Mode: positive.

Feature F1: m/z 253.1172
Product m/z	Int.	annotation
77.0383	100	C6H5+
81.0576	62
79.0518	57
80.0516	51
84.9841	43
106.0639	36	C7H8N+
94.0634	36	C6H8N+
122.0626	36
82.0607	35
67.0398	35
78.0384	25
76.0305	22
140.0496	22	C10H6N+
53.0390	20	C4H5+
124.0741	20	C7H10NO+
55.0532	19	C4H7+
65.0404	18
109.0492	17	C3H9O4+
Tentative composition C12H17N2O4+. tR 45 s.

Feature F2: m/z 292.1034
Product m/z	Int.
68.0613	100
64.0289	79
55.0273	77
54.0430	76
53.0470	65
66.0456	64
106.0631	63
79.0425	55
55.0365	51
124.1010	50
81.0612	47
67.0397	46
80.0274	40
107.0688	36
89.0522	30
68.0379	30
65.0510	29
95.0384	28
Fragments with one fitting formula: 107.0688 C4H11O3+, 55.0273 C2H3N2+. tR 61 s.

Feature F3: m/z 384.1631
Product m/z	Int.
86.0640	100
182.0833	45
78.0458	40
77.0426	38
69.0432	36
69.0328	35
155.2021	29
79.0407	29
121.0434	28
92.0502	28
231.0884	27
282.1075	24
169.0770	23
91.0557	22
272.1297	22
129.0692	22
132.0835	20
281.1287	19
Fragments with one fitting formula: 69.0432 C3H5N2+. tR 80 s.

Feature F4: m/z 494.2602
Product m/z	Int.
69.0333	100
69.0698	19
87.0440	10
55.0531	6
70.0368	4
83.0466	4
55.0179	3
Fragments with one fitting formula: 87.0440 C4H7O2+, 69.0698 C5H9+, 55.0531 C4H7+. tR 111 s.

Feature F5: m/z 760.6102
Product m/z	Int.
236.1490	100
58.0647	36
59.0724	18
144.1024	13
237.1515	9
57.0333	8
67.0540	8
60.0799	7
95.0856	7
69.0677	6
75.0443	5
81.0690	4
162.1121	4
Fragments with one fitting formula: 95.0856 C7H11+, 60.0799 C3H10N+, 58.0647 C3H8N+, 57.0333 C3H5O+. tR 190 s.

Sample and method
Species: Antarctic bacteria
Acquired on: Agilent QTOF
Medium: YES
Treatment: lipopolysaccharide (LPS)
Study: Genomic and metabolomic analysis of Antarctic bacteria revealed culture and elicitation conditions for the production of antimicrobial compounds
